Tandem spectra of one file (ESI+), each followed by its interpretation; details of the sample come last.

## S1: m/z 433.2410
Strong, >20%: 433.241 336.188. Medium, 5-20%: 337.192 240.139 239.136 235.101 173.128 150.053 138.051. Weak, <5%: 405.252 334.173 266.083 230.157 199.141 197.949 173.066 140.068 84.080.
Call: Tentatively CC(C)C(N)C(=O)NC(C(=O)N1CCCC1C(=O)N1CCCC1C(=O)O)C(C)C or a related isomer (C20H34N4O5, [M+Na]+). This scan alone may not settle the call. Eluted at 1.8 min.
Structure candidates for C20H34N4O5 [M+Na]+, most likely first: CC(C)C(N)C(=O)NC(C(=O)N1CCCC1C(=O)N1CCCC1C(=O)O)C(C)C (0.60); none of these (0.40)

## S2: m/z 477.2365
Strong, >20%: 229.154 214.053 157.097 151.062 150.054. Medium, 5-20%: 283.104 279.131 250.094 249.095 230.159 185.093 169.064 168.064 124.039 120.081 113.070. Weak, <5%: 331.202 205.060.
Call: Likely formula C20H36N4O7S ([M+H]+, ion C20H37N4O7S+). This scan alone may not settle the call. Eluted at 1.8 min.
Structure candidates for C20H36N4O7S [M+H]+, most likely first: CCC(C)C(NC(=O)C1CCCN1C(=O)C(CCS(C)=O)NC(=O)C(N)C(C)O)C(=O)O (in silico) (0.07); CC(C)CC(NC(=O)C1CCCN1C(=O)C(CCS(C)=O)NC(=O)C(N)C(C)O)C(=O)O (in silico) (0.03); none of these (0.90)

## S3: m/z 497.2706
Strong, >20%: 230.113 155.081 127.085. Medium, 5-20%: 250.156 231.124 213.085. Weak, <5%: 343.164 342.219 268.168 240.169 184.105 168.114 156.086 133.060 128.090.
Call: Tentatively CCC(C)C(NC(=O)C1CCCN1C(=O)CN)C(=O)N1CCCC1C(=O)NC(CC(N)=O)C(=O)O or a related isomer (C22H36N6O7, [M+H]+). Eluted at 2.3 min.
Structure candidates for C22H36N6O7 [M+H]+, most likely first: CCC(C)C(NC(=O)C1CCCN1C(=O)CN)C(=O)N1CCCC1C(=O)NC(CC(N)=O)C(=O)O (0.30); CC(C)CC(NC(=O)C1CCCN1C(=O)CN)C(=O)N1CCCC1C(=O)NC(CC(N)=O)C(=O)O (in silico) (0.10); none of these (0.60)

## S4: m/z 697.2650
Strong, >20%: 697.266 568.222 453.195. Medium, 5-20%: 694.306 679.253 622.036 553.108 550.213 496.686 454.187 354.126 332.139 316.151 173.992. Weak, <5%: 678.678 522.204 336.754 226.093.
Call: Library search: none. Candidate ion formulas, none certain: C41H37N4O7+ 0.16. Precursor loses H2O to 679.253, C5H7NO3 to 568.222. Eluted at 1.6 min.

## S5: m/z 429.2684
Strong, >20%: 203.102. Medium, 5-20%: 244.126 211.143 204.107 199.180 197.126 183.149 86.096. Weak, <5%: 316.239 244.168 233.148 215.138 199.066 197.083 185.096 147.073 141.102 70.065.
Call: Likely formula C20H36N4O6 ([M+H]+, ion C20H37N4O6+). This scan alone may not settle the call. Eluted at 2.2 min.

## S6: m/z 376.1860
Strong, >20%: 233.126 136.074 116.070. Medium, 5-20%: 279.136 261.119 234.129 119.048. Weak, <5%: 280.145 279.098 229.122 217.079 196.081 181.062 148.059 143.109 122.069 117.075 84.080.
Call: Main product ions: 261.119 C14H17N2O3+, 233.126 C13H17N2O2+, 217.079 C8H13N2O5+, 136.074 C8H10NO+, 119.048 C8H7O+, 116.070 C5H10NO2+. Tentatively Pro-Tyr-Pro, O=C(NC(Cc1ccc(O)cc1)C(=O)N1CCCC1C(=O)O)C1CCCN1 or a related isomer (C19H25N3O5, [M+H]+). Eluted at 1.5 min.
Structure candidates for C19H25N3O5 [M+H]+, most likely first: Pro-Tyr-Pro, O=C(NC(Cc1ccc(O)cc1)C(=O)N1CCCC1C(=O)O)C1CCCN1 (0.61); Tyr-Pro-Pro, NC(Cc1ccc(O)cc1)C(=O)N1CCCC1C(=O)N1CCCC1C(=O)O (0.08); none of these (0.31)

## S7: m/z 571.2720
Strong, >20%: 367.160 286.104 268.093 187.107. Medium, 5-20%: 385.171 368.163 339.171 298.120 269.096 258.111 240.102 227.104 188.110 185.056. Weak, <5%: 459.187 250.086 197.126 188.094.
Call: Fragments: 459.187 C22H27N4O7+, 339.171 C13H27N2O8+, 258.111 C15H16NO3+, 240.102 C15H14NO2+, 187.107 C8H15N2O3+. Likely formula C24H38N6O10 ([M+H]+, ion C24H39N6O10+). Eluted at 1.4 min.

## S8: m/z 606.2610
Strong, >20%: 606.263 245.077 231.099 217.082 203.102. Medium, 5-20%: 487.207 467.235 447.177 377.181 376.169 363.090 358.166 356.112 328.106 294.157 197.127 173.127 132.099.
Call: Likely formula C24H39N5O13 ([M+H]+, ion C24H40N5O13+). This scan alone may not settle the call. Eluted at 1.8 min.

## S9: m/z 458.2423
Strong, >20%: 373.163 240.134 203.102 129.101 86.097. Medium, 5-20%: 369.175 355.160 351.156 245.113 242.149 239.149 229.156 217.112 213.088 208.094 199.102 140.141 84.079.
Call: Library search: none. Formula: undetermined. Small ions: 140.141 C9H18N+, 86.097 C5H12N+, 84.079 C5H10N+. Possible markers: 86.097 (leucine or isoleucine immonium), 84.079 (lysine or pipecolate immonium). Eluted at 2.0 min.

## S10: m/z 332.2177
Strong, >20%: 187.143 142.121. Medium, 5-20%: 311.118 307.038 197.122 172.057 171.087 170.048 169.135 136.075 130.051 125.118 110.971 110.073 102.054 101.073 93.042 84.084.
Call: Best ion formula, uncertain: C15H30N3O5+. This scan alone may not settle the call. Eluted at 1.7 min.

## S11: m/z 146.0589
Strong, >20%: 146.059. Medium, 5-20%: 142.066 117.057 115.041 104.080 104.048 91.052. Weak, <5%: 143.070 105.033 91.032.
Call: Assigned ions: 105.033 C7H5O+, 104.048 C7H6N+. Best ion formula, uncertain: C9H8NO+. Eluted at 1.5 min.

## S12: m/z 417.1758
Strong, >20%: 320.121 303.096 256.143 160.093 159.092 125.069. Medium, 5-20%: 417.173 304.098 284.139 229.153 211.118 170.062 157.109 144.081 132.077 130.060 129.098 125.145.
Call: Peaks explained: 303.096 C15H15N2O5+, 256.143 C15H18N3O+, 159.092 C10H11N2+. [M+H]+ of C20H24N4O6; probably O=C(O)CC(NC(=O)C(Cc1c[nH]c2ccccc12)NC(=O)C1CCCN1)C(=O)O or a near isomer. Eluted at 2.1 min.
Structure candidates for C20H24N4O6 [M+H]+, most likely first: O=C(O)CC(NC(=O)C(Cc1c[nH]c2ccccc12)NC(=O)C1CCCN1)C(=O)O (0.73); none of these (0.27)

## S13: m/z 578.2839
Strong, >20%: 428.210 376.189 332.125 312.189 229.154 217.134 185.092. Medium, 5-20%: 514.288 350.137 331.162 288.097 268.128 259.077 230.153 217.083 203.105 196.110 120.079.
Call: Best ion formula, uncertain: C24H44N5O9S+. This scan alone may not settle the call. Eluted at 2.4 min.

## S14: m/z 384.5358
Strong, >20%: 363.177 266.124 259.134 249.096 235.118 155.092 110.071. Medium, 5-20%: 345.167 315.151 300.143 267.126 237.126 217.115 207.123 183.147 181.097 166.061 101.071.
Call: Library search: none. Formula: undetermined. Small ions: 101.071 C4H9N2O+. Eluted at 2.5 min.

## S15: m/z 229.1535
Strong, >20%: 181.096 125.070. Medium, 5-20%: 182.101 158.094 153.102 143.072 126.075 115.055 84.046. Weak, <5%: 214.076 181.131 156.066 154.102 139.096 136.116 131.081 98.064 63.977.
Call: Assigned ions: 181.096 C9H13N2O2+, 125.070 C6H9N2O+. Best ion formula, uncertain: C11H21N2O3+. Possibly formed in the source. Eluted at 2.2 min.

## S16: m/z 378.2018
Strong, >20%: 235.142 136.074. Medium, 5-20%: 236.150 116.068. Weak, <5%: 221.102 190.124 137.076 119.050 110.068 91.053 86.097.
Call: Fragment formulas: 235.142 C13H19N2O2+, 136.074 C8H10NO+, 116.068 C5H10NO2+. [M+H]+ of C19H27N3O5; probably Tyr-Val-Pro, CC(C)C(NC(=O)C(N)Cc1ccc(O)cc1)C(=O)N1CCCC1C(=O)O or a near isomer. Eluted at 2.0 min.
Structure candidates for C19H27N3O5 [M+H]+, most likely first: Tyr-Val-Pro, CC(C)C(NC(=O)C(N)Cc1ccc(O)cc1)C(=O)N1CCCC1C(=O)O (0.78); none of these (0.22)

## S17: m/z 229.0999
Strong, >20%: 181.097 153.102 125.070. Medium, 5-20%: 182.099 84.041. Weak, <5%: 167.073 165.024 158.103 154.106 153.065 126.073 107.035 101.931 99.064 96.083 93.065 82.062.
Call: Main product ions: 181.097 C9H13N2O2+, 153.102 C8H13N2O+, 125.070 C6H9N2O+. Tentatively cyclo(methionylpropyl), CSCCC1NC(=O)C2CCCN2C1=O or a related isomer (C10H16N2O2S, [M+H]+). Eluted at 2.2 min.
Structure candidates for C10H16N2O2S [M+H]+, most likely first: cyclo(methionylpropyl), CSCCC1NC(=O)C2CCCN2C1=O (0.57); none of these (0.43)

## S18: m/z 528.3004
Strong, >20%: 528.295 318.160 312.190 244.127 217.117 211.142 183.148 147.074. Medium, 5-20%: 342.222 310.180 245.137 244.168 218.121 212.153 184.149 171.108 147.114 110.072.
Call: Peaks explained: 244.127 C10H18N3O4+, 217.117 C9H17N2O4+, 183.148 C10H19N2O+. Likely formula C24H41N5O8 ([M+H]+, ion C24H42N5O8+). Likely class: Polypeptides. Eluted at 1.9 min.

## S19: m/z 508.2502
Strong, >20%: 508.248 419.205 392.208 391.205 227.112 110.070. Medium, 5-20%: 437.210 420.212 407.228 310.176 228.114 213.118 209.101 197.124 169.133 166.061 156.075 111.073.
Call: Fragments: 391.205 C18H27N6O4+, 213.118 C5H17N4O5+, 169.133 C9H17N2O+, 110.070 C5H8N3+. Likely formula C22H33N7O7 ([M+H]+, ion C22H34N7O7+). Eluted at 2.3 min.
Structure candidates for C22H33N7O7 [M+H]+, most likely first: CC(C)CC(NC(=O)CNC(=O)C1CCC(=O)N1)C(=O)NC(Cc1cnc[nH]1)C(=O)NC(C)C(=O)O (in silico) (0.12); CCC(C)C(NC(=O)CNC(=O)C1CCC(=O)N1)C(=O)NC(Cc1cnc[nH]1)C(=O)NC(C)C(=O)O (in silico) (0.07); none of these (0.81)

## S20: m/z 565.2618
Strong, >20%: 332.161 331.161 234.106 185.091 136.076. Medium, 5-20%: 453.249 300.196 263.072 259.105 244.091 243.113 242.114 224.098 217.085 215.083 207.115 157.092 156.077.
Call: Peaks explained: 234.106 C8H16N3O5+, 207.115 C16H15+, 185.091 C8H13N2O3+, 136.076 C8H10NO+. Likely formula C25H36N6O9 ([M+H]+, ion C25H37N6O9+). Eluted at 1.4 min.
Structure candidates for C25H36N6O9 [M+H]+, most likely first: CC(N)C(=O)NC(Cc1ccc(O)cc1)C(=O)N1CCCC1C(=O)NC(CO)C(=O)NCC(=O)NC(C)C(=O)O (in silico) (0.11); none of these (0.89)

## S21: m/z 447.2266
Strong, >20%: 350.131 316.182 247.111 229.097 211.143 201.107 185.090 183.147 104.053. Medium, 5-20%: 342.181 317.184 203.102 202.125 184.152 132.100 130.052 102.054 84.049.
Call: Assigned ions: 211.143 C11H19N2O2+, 183.147 C10H19N2O+, 104.053 C4H10NS+. Likely formula C19H34N4O6S ([M+H]+, ion C19H35N4O6S+). Eluted at 2.4 min.

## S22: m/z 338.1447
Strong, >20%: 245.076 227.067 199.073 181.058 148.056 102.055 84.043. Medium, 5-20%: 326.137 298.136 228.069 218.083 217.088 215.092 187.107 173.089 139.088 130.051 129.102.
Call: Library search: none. Formula: undetermined. Small ions: 102.055 C4H8NO2+. Eluted at 1.5 min.

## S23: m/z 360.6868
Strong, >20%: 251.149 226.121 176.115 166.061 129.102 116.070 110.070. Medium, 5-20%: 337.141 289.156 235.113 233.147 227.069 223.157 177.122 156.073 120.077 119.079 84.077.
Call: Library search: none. Formula: undetermined. Small ions: 119.079 C4H11N2O2+, 116.070 C5H10NO2+. Eluted at 2.0 min.

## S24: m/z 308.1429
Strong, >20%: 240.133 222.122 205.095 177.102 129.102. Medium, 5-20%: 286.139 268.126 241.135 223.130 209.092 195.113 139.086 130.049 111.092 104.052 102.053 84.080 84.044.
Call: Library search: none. Formula: undetermined. Small ions: 130.049 C5H8NO3+, 111.092 C6H11N2+, 84.044 C4H6NO+. Eluted at 1.9 min.

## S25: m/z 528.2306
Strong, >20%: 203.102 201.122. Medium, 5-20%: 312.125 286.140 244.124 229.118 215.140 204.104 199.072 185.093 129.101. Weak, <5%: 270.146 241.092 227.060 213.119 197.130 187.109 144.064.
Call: Assigned ions: 244.124 C5H18N5O6+, 213.119 C5H17N4O5+, 203.102 C8H15N2O4+, 201.122 C9H17N2O3+, 129.101 C6H13N2O+. Best ion formula, uncertain: C22H34N5O10+. Eluted at 2.5 min.

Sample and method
Sample origin: Staphylococcus aureus
Mass spectrometer: impact
Medium: RPMI + 10% LB
Strain: LAC
Method: positive polarity, MS2
Time: 0.5 h
Data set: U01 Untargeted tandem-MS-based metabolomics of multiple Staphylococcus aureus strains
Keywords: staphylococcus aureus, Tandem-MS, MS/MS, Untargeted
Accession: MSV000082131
